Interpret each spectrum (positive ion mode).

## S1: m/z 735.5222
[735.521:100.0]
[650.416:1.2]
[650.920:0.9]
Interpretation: Likely formula C37H76O12 ([M+Na]+, ion C37H76NaO12+). Likely class: Organooxygen compounds. This ion alone may not settle the call. (p = 0.91). tR 9.8 min.

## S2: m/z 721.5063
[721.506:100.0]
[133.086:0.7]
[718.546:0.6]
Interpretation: Likely formula C36H74O12 ([M+Na]+, ion C36H74NaO12+). This ion alone may not settle the call. (p = 0.81). tR 9.3 min.

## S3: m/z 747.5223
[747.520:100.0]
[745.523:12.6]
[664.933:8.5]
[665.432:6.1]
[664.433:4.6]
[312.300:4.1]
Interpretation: Best ion formula, uncertain: C38H76NaO12+. This scan alone may not settle the call. tR 10.6 min.

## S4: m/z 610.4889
[311.295:100.0] [C20H39O2+]
[283.264:31.2] [C18H35O2+]
[312.298:22.8]
[284.267:10.5]
[133.087:6.2]
Interpretation: [M+NH4]+ of C32H64O9; a weak lead is CCCCCCCCCCCCCCCCCC(=O)OCCOCCOCCOCCOCCOCCOCCO or something close to it. Likely class: Fatty Acyls. (p = 0.69). tR 10.7 min.
Structure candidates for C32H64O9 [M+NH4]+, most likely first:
CCCCCCCCCCCCCCCCCC(=O)OCCOCCOCCOCCOCCOCCOCCO (0.69)
CCCCCCCCCCCCCCCC(=O)OCCOCCOCCOCCOCCOCCOCCOCC (0.03)
not listed (0.28)

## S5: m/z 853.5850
[853.583:100.0] [C42H86NaO15+ precursor]
[471.242:3.2] [C20H39O12+]
[421.337:2.1]
Interpretation: Likely formula C42H86O15 ([M+Na]+, ion C42H86NaO15+). This ion alone may not settle the call. (p = 0.89). tR 9.2 min.

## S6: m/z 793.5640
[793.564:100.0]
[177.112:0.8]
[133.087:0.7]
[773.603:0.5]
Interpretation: [M+Na]+ of C40H82O13; a weak lead is CCCCCCCCCCCCCCCCOCCOCCOCCOCCOCCOCCOCCOCCOCCOCCOCCOCCO or something close to it. This ion alone may not settle the call. (p = 0.51). tR 10.2 min.

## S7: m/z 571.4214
[571.418:100.0] [C30H60NaO8+ precursor]
[133.086:20.7]
[177.113:16.2]
[569.437:15.7]
[144.077:12.7]
[377.216:8.7]
[221.135:8.3]
[166.089:7.7]
[569.317:7.4]
[188.102:5.5]
[421.238:5.4]
[283.176:5.3] [C12H27O7+]
[333.190:5.0]
[134.095:4.9]
[481.269:4.7]
[131.070:4.2] [C6H11O3+]
[455.334:3.8] [C24H48NaO6+]
[457.323:3.5]
Interpretation: Likely formula C30H60O8 ([M+Na]+, ion C30H60NaO8+). This ion alone may not settle the call. (p = 0.78). tR 10.8 min.

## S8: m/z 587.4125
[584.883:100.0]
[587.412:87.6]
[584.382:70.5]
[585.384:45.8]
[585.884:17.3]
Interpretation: Composition C30H60NaO9+; not identified further. This ion alone may not settle the call. Some main peaks are unassigned, so the spectrum may be mixed. tR 9.9 min.

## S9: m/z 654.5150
[311.295:100.0] [C20H39O2+]
[312.298:20.1]
[283.264:13.8] [C18H35O2+]
[284.264:3.2]
[133.087:3.1]
[355.315:2.0]
Interpretation: Likely CCCCCCCCCCCCCCCCCC(=O)OCCOCCOCCOCCOCCOCCOCCOCCO or a close isomer (C34H68O10, [M+NH4]+). Likely class: Fatty Acyls. (p = 0.72). tR 10.7 min.
Structure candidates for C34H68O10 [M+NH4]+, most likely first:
CCCCCCCCCCCCCCCCCC(=O)OCCOCCOCCOCCOCCOCCOCCOCCO (0.72)
not listed (0.28)

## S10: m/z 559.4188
[559.418:100.0] [C29H60NaO8+ precursor]
[133.087:1.3]
[144.077:1.0]
[177.112:1.0]
[166.091:0.7]
[377.216:0.5] [C16H34NaO8+]
[221.140:0.5]
Interpretation: Likely formula C29H60O8 ([M+Na]+, ion C29H60NaO8+). Likely class: Organooxygen compounds. (p = 0.73). tR 9.9 min.
Structure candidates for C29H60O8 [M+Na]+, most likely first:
CCCCCCCCCCCCCOCCOCCOCCOCCOCCOCCOCCOCC (0.36)
CCCCCCCCCCCCCCCOCCOCCOCCOCCOCCOCCOCCO (0.15)
CCCCCCCCCCCCOCCOCCOCCOCCOCCCCCOCCOCCO (0.04)
not listed (0.45)

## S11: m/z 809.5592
[809.557:100.0] [C40H82NaO14+ precursor]
[133.088:1.2]
[471.242:0.9] [C20H39O12+]
[184.078:0.8]
[421.335:0.7] [C26H45O4+]
Interpretation: Likely formula C40H82O14 ([M+Na]+, ion C40H82NaO14+). Likely class: Organooxygen compounds. This ion alone may not settle the call. (p = 0.84). tR 9.2 min.

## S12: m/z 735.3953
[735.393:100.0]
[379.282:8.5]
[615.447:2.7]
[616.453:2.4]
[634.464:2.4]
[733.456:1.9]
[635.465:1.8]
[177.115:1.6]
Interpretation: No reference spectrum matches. Formula: undetermined. tR 9.5 min.

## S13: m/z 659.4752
[659.470:100.0] [C34H68NaO10+ precursor]
[133.086:11.1]
[177.113:7.1]
[144.078:6.7]
[166.091:5.9]
[213.113:4.0] [C11H17O4+]
[227.131:3.8]
[221.139:3.4]
[157.086:3.4] [C8H13O3+]
[377.212:3.2]
[383.204:3.2]
[188.102:2.7]
[210.118:2.6]
[421.237:2.5] [C18H38NaO9+]
[333.190:2.3]
[312.299:2.1]
[199.126:2.0]
[375.195:2.0] [C16H32NaO8+]
Interpretation: Best ion formula, uncertain: C34H68NaO10+. This scan alone may not settle the call. (p = 0.72). tR 10.7 min.
Structure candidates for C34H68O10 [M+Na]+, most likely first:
CCCCCCCCCCCCCCCCCC(=O)OCCOCCOCCOCCOCCOCCOCCOCCO (0.31)
CC(C)CCCCCCCCCCCCCCC(=O)OCCOCCOCCOCCOCCOCCOCCOCCO (0.07)
not listed (0.62)

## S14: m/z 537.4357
[283.262:100.0] [C18H35O2+]
[133.086:68.5]
[177.112:29.0]
[144.077:28.7]
[166.091:26.0]
[284.266:24.1]
[333.189:16.5]
[188.104:13.2]
Interpretation: Likely formula C29H60O8 ([M+H]+, ion C29H61O8+). (p = 0.72). tR 9.9 min.
Structure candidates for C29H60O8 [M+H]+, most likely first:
CCCCCCCCCCCCCCCOCCOCCOCCOCCOCCOCCOCCO (0.44)
CCCCCCCCCCCCCOCC(C)OCC(C)OCCOCCOCCOCCOCCO (0.04)
not listed (0.52)

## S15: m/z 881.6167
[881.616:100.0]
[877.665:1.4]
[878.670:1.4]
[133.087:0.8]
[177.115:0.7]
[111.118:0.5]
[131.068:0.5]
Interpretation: Composition C44H90NaO15+; not identified further. This ion alone may not settle the call. tR 10.1 min.

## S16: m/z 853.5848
[853.584:100.0] [C42H86NaO15+ precursor]
[422.344:2.5]
[177.111:2.0]
[369.296:1.8]
[472.250:1.8]
[471.240:1.8] [C20H39O12+]
[851.548:1.5]
Interpretation: Likely formula C42H86O15 ([M+Na]+, ion C42H86NaO15+). This ion alone may not settle the call. (p = 0.73). tR 9.2 min.

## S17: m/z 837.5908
[837.590:100.0] [C42H86NaO14+ precursor]
[133.086:1.4]
[833.642:1.0]
[177.113:0.7]
[834.637:0.6]
[131.076:0.6]
[221.137:0.6] [C10H21O5+]
Interpretation: Likely formula C42H86O14 ([M+Na]+, ion C42H86NaO14+). This ion alone may not settle the call. (p = 0.76). tR 10.1 min.

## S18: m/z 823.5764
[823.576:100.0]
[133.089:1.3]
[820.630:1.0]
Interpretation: Best ion formula, uncertain: C41H84NaO14+. This ion alone may not settle the call. tR 9.7 min.

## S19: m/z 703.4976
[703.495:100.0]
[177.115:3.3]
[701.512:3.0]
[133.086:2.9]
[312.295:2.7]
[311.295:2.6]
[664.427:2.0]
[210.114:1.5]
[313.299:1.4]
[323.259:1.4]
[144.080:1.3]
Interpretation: Best ion formula, uncertain: C36H72NaO11+. This ion alone may not settle the call. tR 10.6 min.

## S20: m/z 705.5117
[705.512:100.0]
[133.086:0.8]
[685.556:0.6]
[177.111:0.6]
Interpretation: [M+Na]+ of C36H74O11; a weak lead is CCCCCCCCCCCCCCCCOCCOCCOCCOCCOCCOCCOCCOCCOCCOCCO or something close to it. Likely class: Organooxygen compounds. This ion alone may not settle the call. (p = 0.51). tR 10.2 min.

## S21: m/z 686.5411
[133.086:100.0]
[177.112:65.3]
[686.541:38.0] [C35H76NO11+ precursor]
[299.293:19.5] [C19H39O2+]
[211.239:18.3]
[670.516:18.0] [C34H72NO11+ (loss of CH4)]
[459.276:17.0] [C20H43O11+]
[669.513:16.4] [C35H73O11+ (loss of NH3)]
[221.137:16.0] [C10H21O5+]
[343.317:15.7] [C21H43O3+]
[309.192:10.6] [C14H29O7+]
[255.269:9.8] [C17H35O+]
[265.164:9.7] [C12H25O6+]
[606.389:9.3]
[650.419:8.9]
[134.087:8.7]
[650.920:8.6]
[117.092:8.4] [C6H13O2+]
Interpretation: Likely formula C35H72O11 ([M+NH4]+, ion C35H76NO11+). This scan alone may not settle the call. (p = 0.77). tR 9.8 min.
Structure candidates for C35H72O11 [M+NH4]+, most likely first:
CCCCCCCCCCCCCCCOCCOCCOCCOCCOCCOCCOCCOCCOCCOCCO (0.33)
not listed (0.67)

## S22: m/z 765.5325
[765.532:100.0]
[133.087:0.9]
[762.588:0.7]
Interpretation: Best ion formula, uncertain: C38H78NaO13+. This ion alone may not settle the call. (p = 0.72). tR 9.2 min.

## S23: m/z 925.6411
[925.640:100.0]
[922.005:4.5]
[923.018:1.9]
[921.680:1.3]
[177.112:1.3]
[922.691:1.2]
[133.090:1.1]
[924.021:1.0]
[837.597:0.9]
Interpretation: Best ion formula, uncertain: C46H94NaO16+. This ion alone may not settle the call. tR 10.1 min.

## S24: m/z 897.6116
[897.609:100.0] [C44H90NaO16+ precursor]
[471.234:17.8]
[369.295:7.0] [C20H42NaO4+]
[472.237:4.9]
Interpretation: Likely formula C44H90O16 ([M+Na]+, ion C44H90NaO16+). This ion alone may not settle the call. (p = 0.79). tR 9.1 min.

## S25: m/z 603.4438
[603.443:100.0] [C31H64NaO9+ precursor]
[177.114:2.9]
[601.398:2.8]
[133.087:2.7]
[144.077:2.5]
[166.091:1.7]
[333.186:1.3] [C14H30NaO7+]
Interpretation: Likely formula C31H64O9 ([M+Na]+, ion C31H64NaO9+). This scan alone may not settle the call. (p = 0.77). tR 9.8 min.
Structure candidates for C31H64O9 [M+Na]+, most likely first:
CCCCCCCCCCCCCOCCOCCOCCOCCOCCOCCOCCOCCOCC (0.12)
CCCCCCCCCCCCCCCOCCOCCOCCOCCOCCOCCOCCOCCO (0.04)
CCCCCCCCCCCCOCC(C)OCC(C)OCC(C)OCCOCCOCCOCCOCCO (0.03)
not listed (0.81)

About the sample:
Organism listed for the study: Homo sapiens
Instrument: maXis
Run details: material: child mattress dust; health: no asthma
Dataset: Mattress Dust
Tags: asthma
